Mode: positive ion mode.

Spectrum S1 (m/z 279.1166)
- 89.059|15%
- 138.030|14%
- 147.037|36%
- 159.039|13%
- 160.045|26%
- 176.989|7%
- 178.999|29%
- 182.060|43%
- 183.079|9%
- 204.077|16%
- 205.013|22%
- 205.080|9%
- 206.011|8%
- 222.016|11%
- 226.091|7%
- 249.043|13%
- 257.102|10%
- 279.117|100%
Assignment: Low-mass fragments fit 89.059 C4H9O2+. RT 2.8 min.

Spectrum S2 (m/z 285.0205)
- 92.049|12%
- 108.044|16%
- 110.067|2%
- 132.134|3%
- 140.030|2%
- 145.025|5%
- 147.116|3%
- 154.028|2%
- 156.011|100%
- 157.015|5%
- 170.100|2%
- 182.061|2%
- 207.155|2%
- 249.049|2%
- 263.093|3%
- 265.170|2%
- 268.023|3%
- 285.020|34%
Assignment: Likely Sulfachloropyridazine, Nc1ccc(S(=O)(=O)Nc2ccc(Cl)nn2)cc1 (C10H9ClN4O2S, [M+H]+). (p = 0.86). RT 2.8 min.
Chance of each structure for C10H9ClN4O2S [M+H]+: Sulfachloropyridazine, Nc1ccc(S(=O)(=O)Nc2ccc(Cl)nn2)cc1: 0.86; Sulfaclozine, Nc1ccc(S(=O)(=O)Nc2cncc(Cl)n2)cc1: 0.04; something else: 0.10
Assigned peaks: 92.049 = C6H6N+ (*c1ccc(N)cc1); 108.044 = C6H6NO+; 156.011 = C6H6NO2S+ (*S(=O)(=O)c1ccc(N)cc1); 285.020 = C10H10ClN4O2S+ (precursor)

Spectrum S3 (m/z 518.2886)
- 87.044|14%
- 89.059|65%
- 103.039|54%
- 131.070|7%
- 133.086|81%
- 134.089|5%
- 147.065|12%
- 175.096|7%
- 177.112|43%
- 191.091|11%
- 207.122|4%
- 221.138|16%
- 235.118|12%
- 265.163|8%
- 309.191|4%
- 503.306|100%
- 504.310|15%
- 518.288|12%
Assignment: Low-mass fragments fit 103.039 C4H7O3+, 89.059 C4H9O2+, 87.044 C4H7O2+. RT 2.9 min.

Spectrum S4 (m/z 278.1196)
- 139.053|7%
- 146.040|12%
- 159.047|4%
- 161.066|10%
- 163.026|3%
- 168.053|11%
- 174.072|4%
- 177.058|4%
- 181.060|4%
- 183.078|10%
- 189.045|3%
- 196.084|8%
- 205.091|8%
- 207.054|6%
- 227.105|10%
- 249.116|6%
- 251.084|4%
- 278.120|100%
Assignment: Unassigned. RT 2.9 min.

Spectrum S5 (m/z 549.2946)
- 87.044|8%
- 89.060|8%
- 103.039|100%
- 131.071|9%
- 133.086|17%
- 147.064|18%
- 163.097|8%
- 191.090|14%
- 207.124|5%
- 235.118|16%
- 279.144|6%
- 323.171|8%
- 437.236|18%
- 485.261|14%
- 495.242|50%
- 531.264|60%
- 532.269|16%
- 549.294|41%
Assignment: Low-mass fragments fit 131.071 C6H11O3+, 103.039 C4H7O3+, 89.060 C4H9O2+, 87.044 C4H7O2+. RT 2.9 min.

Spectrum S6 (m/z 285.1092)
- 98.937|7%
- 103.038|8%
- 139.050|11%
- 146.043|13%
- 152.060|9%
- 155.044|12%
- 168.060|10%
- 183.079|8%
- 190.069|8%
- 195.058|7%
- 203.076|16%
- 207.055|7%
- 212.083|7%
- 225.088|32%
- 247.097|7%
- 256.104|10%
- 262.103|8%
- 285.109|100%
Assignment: Tentative composition C15H18NaO4+. RT 2.9 min.

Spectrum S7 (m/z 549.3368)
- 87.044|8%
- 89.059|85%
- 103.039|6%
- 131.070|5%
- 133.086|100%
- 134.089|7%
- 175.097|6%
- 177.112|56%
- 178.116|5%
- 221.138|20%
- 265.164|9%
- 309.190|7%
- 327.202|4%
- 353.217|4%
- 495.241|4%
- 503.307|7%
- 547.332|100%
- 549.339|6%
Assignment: Low-mass fragments fit 103.039 C4H7O3+, 89.059 C4H9O2+, 87.044 C4H7O2+. RT 2.9 min.

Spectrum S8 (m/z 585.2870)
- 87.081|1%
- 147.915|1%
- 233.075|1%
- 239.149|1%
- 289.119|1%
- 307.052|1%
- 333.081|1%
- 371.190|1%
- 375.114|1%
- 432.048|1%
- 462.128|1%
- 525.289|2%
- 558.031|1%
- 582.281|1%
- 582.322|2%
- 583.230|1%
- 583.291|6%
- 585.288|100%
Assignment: Tentative composition C24H50KO13+. This scan alone may not settle the call. RT 2.9 min.

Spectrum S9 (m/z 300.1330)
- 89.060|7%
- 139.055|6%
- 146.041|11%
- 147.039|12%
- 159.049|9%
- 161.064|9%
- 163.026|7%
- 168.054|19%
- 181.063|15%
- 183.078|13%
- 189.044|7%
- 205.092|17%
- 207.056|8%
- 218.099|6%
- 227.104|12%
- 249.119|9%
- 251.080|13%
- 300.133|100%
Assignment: Tentative composition C16H18N3O3+. This scan alone may not settle the call. RT 2.9 min.

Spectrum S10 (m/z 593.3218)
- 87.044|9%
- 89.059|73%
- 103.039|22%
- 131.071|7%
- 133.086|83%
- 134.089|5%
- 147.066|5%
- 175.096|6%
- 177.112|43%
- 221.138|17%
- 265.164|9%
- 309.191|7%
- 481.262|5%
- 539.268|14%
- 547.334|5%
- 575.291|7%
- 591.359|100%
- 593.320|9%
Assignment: Low-mass fragments fit 103.039 C4H7O3+, 89.059 C4H9O2+, 87.044 C4H7O2+. RT 3.0 min.

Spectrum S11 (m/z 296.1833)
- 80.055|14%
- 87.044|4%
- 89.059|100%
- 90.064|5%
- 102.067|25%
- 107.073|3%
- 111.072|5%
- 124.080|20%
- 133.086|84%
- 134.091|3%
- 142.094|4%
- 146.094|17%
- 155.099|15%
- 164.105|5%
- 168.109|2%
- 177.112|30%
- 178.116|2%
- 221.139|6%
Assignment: Tentative composition C16H26NO4+. This scan alone may not settle the call. (p = 0.66). RT 3.0 min.

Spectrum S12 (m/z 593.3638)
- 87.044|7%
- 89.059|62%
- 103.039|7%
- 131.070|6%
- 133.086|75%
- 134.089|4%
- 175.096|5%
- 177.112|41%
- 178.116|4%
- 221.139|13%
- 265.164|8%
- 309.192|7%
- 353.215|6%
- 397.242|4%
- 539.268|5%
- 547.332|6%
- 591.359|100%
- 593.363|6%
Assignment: Low-mass fragments fit 131.070 C6H11O3+, 103.039 C4H7O3+, 89.059 C4H9O2+, 87.044 C4H7O2+. RT 3.0 min.

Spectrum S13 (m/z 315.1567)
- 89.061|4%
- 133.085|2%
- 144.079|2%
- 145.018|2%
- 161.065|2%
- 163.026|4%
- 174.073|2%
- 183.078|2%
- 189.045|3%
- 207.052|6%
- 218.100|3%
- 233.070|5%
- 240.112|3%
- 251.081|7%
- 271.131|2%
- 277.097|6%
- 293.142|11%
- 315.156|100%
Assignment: Tentative composition C19H23O4+. This scan alone may not settle the call. RT 3.0 min.

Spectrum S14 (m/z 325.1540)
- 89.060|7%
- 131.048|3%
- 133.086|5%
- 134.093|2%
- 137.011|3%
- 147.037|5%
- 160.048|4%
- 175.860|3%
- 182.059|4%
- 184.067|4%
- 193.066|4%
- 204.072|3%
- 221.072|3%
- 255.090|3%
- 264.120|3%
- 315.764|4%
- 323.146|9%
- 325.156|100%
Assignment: Low-mass fragments fit 89.060 C4H9O2+. RT 3.0 min.

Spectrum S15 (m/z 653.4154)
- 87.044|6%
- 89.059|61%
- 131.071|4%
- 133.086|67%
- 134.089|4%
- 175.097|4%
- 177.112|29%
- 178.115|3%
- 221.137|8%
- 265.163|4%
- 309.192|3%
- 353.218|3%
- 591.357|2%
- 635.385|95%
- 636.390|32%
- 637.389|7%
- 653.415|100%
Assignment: Low-mass fragments fit 89.059 C4H9O2+, 87.044 C4H7O2+. RT 3.1 min.

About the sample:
Species: Homo sapiens
Instrument: maXis
Preparation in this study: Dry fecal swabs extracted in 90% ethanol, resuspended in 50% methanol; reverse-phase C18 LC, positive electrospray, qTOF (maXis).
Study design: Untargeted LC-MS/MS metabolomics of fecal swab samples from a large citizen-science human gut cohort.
Clinical group: unhealthy (not otherwise specified)
Material: feces
Extract: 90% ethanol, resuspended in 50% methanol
Data set: AmericanGut3K dataset
Keywords: Fecal
